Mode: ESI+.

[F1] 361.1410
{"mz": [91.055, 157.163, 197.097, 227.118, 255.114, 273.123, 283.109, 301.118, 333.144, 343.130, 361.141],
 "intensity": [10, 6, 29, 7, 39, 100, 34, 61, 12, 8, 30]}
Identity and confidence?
Ion C18H21N2O6+, likely [M+H]+ of C18H20N2O6; structure open. Eluted at 29.9 min.

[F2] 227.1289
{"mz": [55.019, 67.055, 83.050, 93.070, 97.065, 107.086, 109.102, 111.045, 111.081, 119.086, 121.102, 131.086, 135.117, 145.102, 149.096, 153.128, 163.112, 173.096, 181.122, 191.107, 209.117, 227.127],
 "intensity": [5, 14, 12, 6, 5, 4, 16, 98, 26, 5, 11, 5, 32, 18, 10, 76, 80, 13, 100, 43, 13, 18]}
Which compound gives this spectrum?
Composition C12H19O4+; not identified further. Possibly formed in the source. Confidence 1.00. Eluted at 29.9 min.
Fragment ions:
  m/z 227.127 precursor
  m/z 173.096 C12H13O+ (3 H2O lost)
  m/z 163.112 C11H15O+ (CH2O2 + H2O lost)
  m/z 153.128 C10H17O+ (C2H2O3 lost)
  m/z 149.096 C10H13O+ (C2H6O3 lost)
  m/z 145.102 C11H13+ (CH6O4 lost)
  m/z 135.117 C10H15+ (C2H4O4 lost)
  m/z 131.086 C10H11+ (C2H8O4 lost)
  m/z 121.102 C9H13+
  m/z 119.086 C9H11+
  m/z 111.081 C7H11O+
  m/z 111.045 C6H7O2+
  m/z 109.102 C8H13+
  m/z 107.086 C8H11+
  m/z 97.065 C6H9O+
  m/z 93.070 C7H9+
  m/z 83.050 C5H7O+
  m/z 67.055 C5H7+
  m/z 55.019 C3H3O+

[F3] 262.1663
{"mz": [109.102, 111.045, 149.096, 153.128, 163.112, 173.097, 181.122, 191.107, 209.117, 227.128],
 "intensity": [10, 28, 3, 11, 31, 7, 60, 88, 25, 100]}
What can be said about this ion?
Composition C12H24NO5+; not identified further. A better scan would help confirm this. Eluted at 29.9 min.

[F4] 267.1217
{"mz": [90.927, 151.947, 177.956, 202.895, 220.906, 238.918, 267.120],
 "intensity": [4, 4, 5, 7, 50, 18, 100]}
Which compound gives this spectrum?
Composition C12H20NaO5+; not identified further. This ion alone may not settle the call. Eluted at 29.9 min.

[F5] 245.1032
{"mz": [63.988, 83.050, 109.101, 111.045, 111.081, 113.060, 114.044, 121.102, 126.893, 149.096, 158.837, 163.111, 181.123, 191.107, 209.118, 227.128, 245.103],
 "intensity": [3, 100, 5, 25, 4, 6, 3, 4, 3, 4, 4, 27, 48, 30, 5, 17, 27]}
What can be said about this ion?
Composition C11H17O6+; not identified further. A better scan would help confirm this. Confidence 0.95. Eluted at 29.9 min.
Fragment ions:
  m/z 245.103 precursor
  m/z 113.060 C6H9O2+
  m/z 111.081 C7H11O+
  m/z 111.045 C6H7O2+
  m/z 109.101 C8H13+
  m/z 83.050 C5H7O+

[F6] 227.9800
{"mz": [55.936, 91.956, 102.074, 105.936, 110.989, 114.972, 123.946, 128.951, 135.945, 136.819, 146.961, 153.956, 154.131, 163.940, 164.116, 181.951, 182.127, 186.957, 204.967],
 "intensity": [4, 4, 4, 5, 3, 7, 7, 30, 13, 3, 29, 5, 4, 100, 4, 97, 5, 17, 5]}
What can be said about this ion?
Reads as inorganic or metal-containing ion. Confidence 0.80. Eluted at 29.9 min.

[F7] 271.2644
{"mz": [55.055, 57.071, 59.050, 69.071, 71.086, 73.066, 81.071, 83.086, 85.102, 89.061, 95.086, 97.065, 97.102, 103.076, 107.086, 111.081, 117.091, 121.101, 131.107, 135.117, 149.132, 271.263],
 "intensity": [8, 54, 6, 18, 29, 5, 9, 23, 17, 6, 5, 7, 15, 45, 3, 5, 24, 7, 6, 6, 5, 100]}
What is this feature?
Fragments with one fitting formula: 117.091 C6H13O2+, 103.076 C5H11O2+, 97.102 C7H13+, 89.061 C4H9O2+, 85.102 C6H13+, 83.086 C6H11+, 73.066 C4H9O+, 71.086 C5H11+, 69.071 C5H9+. Eluted at 29.9 min.

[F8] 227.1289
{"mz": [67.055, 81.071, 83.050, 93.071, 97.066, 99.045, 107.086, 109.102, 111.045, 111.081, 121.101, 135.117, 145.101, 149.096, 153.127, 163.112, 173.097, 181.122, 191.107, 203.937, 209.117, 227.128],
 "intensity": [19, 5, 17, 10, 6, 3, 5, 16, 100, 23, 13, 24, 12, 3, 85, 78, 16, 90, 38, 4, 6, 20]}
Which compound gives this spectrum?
Ion C12H19O4+, likely [M+H]+ of C12H18O4; structure open. Confidence 0.84. Eluted at 29.9 min.
Fragment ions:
  m/z 227.128 precursor
  m/z 181.122 C11H17O2+ (CH2O2 lost)
  m/z 173.097 C12H13O+ (3 H2O lost)
  m/z 153.127 C10H17O+ (C2H2O3 lost)
  m/z 145.101 C11H13+ (CH6O4 lost)
  m/z 135.117 C10H15+ (C2H4O4 lost)
  m/z 121.101 C9H13+
  m/z 111.081 C7H11O+
  m/z 111.045 C6H7O2+
  m/z 109.102 C8H13+
  m/z 107.086 C8H11+
  m/z 97.066 C6H9O+
  m/z 93.071 C7H9+
  m/z 83.050 C5H7O+
  m/z 81.071 C6H9+
  m/z 67.055 C5H7+

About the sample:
Organism: Streptomyces coelicolor
Mass spectrometer: Diones UltiMate 3000
Preparation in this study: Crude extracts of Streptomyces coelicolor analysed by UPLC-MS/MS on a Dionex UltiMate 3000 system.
Title: Streptomyces data August 2019
